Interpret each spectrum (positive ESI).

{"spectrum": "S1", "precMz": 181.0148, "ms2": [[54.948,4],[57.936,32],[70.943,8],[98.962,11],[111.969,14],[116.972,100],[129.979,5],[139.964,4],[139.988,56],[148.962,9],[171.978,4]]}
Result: Reads as inorganic or metal-containing ion. Confidence 0.80. RT = 731 s

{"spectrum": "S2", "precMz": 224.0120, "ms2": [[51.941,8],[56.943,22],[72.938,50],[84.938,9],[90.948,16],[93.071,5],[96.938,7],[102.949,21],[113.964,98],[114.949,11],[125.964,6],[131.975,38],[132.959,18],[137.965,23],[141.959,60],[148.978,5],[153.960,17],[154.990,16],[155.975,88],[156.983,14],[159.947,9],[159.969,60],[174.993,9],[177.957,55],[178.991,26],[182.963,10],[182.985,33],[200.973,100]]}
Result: Reads as inorganic or metal-containing ion. Confidence 0.80. RT = 731 s

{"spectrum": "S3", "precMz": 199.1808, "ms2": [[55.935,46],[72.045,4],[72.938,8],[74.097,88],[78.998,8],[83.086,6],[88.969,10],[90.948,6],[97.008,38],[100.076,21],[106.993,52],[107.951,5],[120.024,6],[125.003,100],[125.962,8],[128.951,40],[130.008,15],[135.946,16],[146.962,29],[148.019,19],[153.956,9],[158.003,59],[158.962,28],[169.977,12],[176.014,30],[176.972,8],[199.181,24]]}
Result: Best ion formula, uncertain: C11H23N2O+. The call may need more than this one scan. Some main peaks are unassigned, so the spectrum may be mixed. RT = 731 s

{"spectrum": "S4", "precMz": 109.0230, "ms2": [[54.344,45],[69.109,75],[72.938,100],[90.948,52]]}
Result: Reads as inorganic or metal-containing ion. This scan alone may not settle the call. Confidence 0.78. RT = 735 s

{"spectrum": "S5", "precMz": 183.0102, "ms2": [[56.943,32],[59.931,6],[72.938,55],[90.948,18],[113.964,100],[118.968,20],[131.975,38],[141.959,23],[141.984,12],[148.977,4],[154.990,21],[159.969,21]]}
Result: Reads as inorganic or metal-containing ion. Confidence 0.80. RT = 739 s

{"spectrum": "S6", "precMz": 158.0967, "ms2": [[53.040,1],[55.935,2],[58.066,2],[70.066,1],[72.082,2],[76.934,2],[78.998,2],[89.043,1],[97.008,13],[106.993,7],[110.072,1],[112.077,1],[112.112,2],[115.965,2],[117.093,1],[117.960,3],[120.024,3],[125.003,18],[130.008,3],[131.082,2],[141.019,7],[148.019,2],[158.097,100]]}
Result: Best ion formula, uncertain: C11H12N+. May be an in-source fragment. RT = 740 s

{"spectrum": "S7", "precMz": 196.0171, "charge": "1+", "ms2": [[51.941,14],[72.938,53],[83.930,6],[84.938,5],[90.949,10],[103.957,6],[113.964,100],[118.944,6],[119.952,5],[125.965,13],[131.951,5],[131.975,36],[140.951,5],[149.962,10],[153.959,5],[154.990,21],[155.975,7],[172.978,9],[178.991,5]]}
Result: Reads as inorganic or metal-containing ion. Confidence 0.80. RT = 740 s

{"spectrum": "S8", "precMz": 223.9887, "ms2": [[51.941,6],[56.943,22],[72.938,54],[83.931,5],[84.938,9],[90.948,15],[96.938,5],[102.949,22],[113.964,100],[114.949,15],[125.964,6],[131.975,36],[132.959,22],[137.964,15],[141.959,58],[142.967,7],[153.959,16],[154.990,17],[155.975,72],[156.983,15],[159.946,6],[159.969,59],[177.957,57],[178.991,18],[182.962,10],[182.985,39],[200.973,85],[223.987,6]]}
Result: Reads as inorganic or metal-containing ion. Confidence 0.80. RT = 743 s

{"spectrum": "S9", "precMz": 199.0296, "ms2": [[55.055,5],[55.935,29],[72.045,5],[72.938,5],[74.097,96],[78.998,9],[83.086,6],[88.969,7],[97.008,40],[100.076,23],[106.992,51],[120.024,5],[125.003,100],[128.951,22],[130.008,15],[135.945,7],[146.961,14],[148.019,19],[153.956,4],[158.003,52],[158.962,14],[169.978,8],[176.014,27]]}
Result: Formula: undetermined. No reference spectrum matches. RT = 744 s

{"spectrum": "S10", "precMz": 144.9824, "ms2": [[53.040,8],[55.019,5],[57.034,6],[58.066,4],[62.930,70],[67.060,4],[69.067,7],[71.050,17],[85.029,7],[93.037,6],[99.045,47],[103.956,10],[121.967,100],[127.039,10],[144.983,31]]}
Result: Reads as inorganic or metal-containing ion. This scan alone may not settle the call. Confidence 0.78. RT = 745 s

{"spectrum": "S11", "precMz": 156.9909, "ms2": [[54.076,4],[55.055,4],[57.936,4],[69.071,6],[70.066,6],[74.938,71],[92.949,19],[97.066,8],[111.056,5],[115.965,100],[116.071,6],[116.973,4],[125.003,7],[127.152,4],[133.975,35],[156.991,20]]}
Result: Reads as inorganic or metal-containing ion. Confidence 0.80. RT = 748 s

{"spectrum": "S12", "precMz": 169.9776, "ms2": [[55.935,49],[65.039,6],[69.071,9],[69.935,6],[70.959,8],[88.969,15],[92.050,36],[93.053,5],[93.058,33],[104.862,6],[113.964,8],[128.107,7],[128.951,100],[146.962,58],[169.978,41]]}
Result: Reads as inorganic or metal-containing ion. Confidence 0.80. RT = 748 s

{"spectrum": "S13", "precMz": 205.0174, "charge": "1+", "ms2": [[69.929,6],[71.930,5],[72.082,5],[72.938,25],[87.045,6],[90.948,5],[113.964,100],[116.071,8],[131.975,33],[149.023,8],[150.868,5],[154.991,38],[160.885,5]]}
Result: Reads as inorganic or metal-containing ion. Confidence 0.80. RT = 751 s

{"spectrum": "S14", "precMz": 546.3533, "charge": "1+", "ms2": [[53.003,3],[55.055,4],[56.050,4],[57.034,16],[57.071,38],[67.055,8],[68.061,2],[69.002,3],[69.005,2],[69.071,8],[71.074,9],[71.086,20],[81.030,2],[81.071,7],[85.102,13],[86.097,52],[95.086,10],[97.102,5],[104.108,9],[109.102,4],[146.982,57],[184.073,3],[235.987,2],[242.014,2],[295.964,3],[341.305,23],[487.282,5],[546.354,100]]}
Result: Ion C26H54NNaO7P+, likely [M+Na]+ of C26H54NO7P; structure open. Class: Glycerophospholipids. Confidence 0.96. RT = 751 s.
Assigned peaks: 546.354 precursor; 487.282 C23H45NaO7P+; 146.982 C2H5NaO4P+; 109.102 C8H13+; 104.108 C5H14NO+; 97.102 C7H13+; 95.086 C7H11+; 86.097 C5H12N+; 85.102 C6H13+; 81.071 C6H9+; 71.086 C5H11+; 69.071 C5H9+; 67.055 C5H7+; 57.071 C4H9+; 57.034 C3H5O+; 56.050 C3H6N+; 55.055 C4H7+; 53.003 C3HO+

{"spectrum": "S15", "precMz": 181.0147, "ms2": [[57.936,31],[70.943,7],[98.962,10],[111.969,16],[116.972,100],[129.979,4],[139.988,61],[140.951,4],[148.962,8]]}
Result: Reads as inorganic or metal-containing ion. Confidence 0.80. RT = 755 s

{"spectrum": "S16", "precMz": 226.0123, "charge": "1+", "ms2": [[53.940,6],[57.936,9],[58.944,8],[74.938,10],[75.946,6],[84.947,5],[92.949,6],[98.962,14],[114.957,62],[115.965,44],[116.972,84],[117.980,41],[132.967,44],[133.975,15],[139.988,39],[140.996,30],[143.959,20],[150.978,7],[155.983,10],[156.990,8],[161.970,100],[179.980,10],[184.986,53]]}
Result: Reads as inorganic or metal-containing ion. Confidence 0.80. RT = 755 s

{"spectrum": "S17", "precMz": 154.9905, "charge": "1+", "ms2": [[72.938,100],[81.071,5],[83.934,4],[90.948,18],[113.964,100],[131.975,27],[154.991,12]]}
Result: Reads as inorganic or metal-containing ion. Confidence 0.80. RT = 758 s

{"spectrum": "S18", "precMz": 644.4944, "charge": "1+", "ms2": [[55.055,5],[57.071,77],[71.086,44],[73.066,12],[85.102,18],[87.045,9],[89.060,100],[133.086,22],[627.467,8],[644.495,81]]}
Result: [M+NH4]+ of C32H66O11; a weak lead is CCCCCCCCCCCCOCCOCCOCCOCCOCCOCCOCCOCCOCCOCCO or something close to it. Class: Organooxygen compounds. Confidence 0.52. RT = 762 s.
Assigned peaks: 644.495 precursor; 133.086 C6H13O3+; 89.060 C4H9O2+; 87.045 C4H7O2+; 85.102 C6H13+; 73.066 C4H9O+; 71.086 C5H11+; 57.071 C4H9+; 55.055 C4H7+
Possible structures for C32H66O11 [M+NH4]+ (probability): 52% CCCCCCCCCCCCOCCOCCOCCOCCOCCOCCOCCOCCOCCOCCO; 48% none of these

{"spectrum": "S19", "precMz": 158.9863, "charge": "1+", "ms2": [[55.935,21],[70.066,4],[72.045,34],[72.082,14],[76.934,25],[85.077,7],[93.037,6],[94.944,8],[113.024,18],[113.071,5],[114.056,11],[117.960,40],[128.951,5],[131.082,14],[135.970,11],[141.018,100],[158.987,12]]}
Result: Formula: undetermined. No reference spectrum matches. RT = 763 s

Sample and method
Source: Mus musculus
MS platform: Q Exactive
Preparation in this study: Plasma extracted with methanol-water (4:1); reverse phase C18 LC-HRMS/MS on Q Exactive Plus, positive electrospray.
Sample metadata: strain: C57Bl/6j; health: healthy; extract: methanol-water (4:1); treatment: prebiotic; material: blood plasma; method: C18 positive, Q Exactive Plus
Study: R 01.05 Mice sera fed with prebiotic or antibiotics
Keywords: C57Bl/6, Mice, plasma
Accession: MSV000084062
